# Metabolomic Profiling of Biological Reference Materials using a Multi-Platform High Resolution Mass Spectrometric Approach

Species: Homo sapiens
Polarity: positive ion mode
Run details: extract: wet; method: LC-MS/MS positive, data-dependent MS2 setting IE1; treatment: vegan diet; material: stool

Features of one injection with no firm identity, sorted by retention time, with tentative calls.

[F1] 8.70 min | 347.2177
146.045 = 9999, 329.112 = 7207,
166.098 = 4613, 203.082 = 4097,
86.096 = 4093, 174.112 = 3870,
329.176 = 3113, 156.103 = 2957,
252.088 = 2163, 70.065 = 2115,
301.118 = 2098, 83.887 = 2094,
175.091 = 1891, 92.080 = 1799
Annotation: Best ion formula, uncertain: C16H31N2O6+. A better scan would help confirm this.
Ranked candidates for C16H30N2O6 [M+H]+: CC(C)(C)OC(=O)NCCCCC(NC(=O)OC(C)(C)C)C(=O)O, p=0.10; not listed, p=0.90

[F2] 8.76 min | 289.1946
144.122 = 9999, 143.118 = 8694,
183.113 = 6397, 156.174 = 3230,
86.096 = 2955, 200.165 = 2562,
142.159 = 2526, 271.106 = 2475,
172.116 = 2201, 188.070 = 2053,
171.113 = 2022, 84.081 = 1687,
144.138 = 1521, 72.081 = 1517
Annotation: Best ion formula, uncertain: C13H26N3O4+. What was isolated is the M+1 isotope of that ion.

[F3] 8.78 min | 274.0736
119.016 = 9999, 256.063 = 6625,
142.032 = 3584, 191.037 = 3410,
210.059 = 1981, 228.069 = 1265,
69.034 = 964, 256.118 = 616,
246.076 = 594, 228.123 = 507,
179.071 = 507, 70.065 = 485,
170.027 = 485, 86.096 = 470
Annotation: Tentative formulas, best first: C11H16NO5S+ (78% of fragment height). Top candidate: [M+H]+ of C11H15NO5S. Under C11H16NO5S+: main product ions: 256.063 C11H14NO4S+, 119.016 C4H7O2S+. Neutral losses: H2O to 256.063, CH2O2 to 228.069, CH2O2 + H2O to 210.059, C5H8O4 to 142.032.

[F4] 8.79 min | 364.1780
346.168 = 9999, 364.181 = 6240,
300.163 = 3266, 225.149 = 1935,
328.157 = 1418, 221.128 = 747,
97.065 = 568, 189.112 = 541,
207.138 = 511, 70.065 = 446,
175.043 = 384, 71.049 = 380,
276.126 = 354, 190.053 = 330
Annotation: Tentative formulas, best first: C16H30NO6S+ (86% of fragment height); C18H27N3O3P+ (80% of fragment height). Neutral losses: H2O to 346.168, 2 H2O to 328.157, CH2O2 + H2O to 300.163. Fragments with one fitting formula: 97.065 C6H9O+.

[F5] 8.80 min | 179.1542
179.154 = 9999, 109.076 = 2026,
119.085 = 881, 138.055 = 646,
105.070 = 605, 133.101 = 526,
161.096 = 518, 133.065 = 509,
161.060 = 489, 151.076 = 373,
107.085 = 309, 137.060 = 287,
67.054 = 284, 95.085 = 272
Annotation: Fragment formulas: 119.085 C9H11+, 109.076 C6H9N2+. C11H19N2+; most likely C11H18N2 as [M+H]+. No structure assigned.

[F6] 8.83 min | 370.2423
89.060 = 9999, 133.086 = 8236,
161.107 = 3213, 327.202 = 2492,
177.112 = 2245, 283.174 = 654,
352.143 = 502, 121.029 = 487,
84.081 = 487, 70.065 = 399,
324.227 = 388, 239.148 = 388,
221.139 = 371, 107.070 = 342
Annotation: C16H36NO8+; most likely C8H16O4 as [2M+NH4]+. No structure assigned. This ion alone may not settle the call.

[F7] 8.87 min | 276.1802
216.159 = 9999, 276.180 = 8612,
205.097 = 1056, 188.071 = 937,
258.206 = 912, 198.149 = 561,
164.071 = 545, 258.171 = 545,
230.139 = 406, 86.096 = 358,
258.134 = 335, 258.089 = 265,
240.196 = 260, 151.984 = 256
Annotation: Best ion formula, uncertain: C13H26NO5+. This ion alone may not settle the call.

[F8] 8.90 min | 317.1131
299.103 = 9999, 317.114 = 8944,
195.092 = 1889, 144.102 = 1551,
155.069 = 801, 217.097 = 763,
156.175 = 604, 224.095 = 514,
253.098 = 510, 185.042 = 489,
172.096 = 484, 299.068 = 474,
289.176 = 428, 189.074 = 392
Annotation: Best ion formula, uncertain: C16H17N2O5+. This spectrum alone may not be enough to confirm it.
Ranked candidates for C16H16N2O5 [M+H]+: NC(Cc1ccc(O)cc1)C(=O)Nc1ccc(O)c(C(=O)O)c1 (in silico), p=0.12; not listed, p=0.88

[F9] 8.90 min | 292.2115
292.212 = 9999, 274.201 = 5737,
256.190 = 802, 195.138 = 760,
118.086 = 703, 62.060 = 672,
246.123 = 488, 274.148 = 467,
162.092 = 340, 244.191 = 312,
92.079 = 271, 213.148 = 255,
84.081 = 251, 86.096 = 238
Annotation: Best ion formula, uncertain: C14H30NO5+. This spectrum alone may not be enough to confirm it.

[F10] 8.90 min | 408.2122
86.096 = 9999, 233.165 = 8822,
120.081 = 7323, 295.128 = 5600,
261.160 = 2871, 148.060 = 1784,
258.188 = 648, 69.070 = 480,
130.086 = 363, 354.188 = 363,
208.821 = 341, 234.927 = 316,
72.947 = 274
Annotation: C20H30N3O6+; most likely C20H29N3O6 as [M+H]+. No structure assigned. Likely class: Polypeptides.
Ranked candidates for C20H29N3O6 [M+H]+: Leu-Phe-Glu, CC(C)CC(N)C(=O)NC(Cc1ccccc1)C(=O)NC(CCC(=O)O)C(=O)O, p=0.28; Ile-Phe-Glu, CCC(C)C(N)C(=O)NC(Cc1ccccc1)C(=O)NC(CCC(=O)O)C(=O)O, p=0.17; not listed, p=0.55

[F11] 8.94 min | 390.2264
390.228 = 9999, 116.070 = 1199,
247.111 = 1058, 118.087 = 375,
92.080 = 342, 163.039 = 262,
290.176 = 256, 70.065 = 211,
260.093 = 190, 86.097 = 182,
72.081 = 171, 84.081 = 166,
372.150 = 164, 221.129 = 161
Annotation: Fragments with one fitting formula: 116.070 C5H10NO2+, 86.097 C5H12N+, 84.081 C5H10N+, 72.081 C4H10N+, 70.065 C4H8N+. Commonly read as 86.097 (leucine or isoleucine immonium), 70.065 (proline immonium), though other structures fit.

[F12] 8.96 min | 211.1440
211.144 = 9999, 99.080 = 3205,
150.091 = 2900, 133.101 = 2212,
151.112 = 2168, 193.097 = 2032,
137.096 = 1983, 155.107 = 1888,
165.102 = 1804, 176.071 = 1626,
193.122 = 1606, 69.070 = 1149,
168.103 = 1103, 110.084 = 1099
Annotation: Main product ions: 151.112 C10H15O+, 150.091 C9H12NO+, 133.101 C10H13+, 99.080 C6H11O+. Best ion formula, uncertain: C11H19N2O2+.

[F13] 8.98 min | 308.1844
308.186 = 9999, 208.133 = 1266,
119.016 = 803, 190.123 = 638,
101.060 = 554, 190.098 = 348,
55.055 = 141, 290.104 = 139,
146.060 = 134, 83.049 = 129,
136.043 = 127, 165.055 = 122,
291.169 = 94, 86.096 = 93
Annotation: Best ion formula, uncertain: C17H26NO4+.

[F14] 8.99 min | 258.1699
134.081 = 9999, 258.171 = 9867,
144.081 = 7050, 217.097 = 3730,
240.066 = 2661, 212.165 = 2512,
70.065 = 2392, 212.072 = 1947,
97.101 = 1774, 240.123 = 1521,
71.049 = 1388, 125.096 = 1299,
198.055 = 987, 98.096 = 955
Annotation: Peaks explained: 144.081 C10H10N+, 134.081 C5H12NO3+. C13H24NO4+; most likely C13H23NO4 as [M+H]+. No structure assigned.

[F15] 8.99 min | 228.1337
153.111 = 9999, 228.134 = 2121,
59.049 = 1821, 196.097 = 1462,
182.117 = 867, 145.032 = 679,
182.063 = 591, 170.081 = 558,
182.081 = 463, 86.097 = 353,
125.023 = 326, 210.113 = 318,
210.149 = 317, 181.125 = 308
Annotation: Fragments with one fitting formula: 170.081 C8H12NO3+, 59.049 C3H7O+.
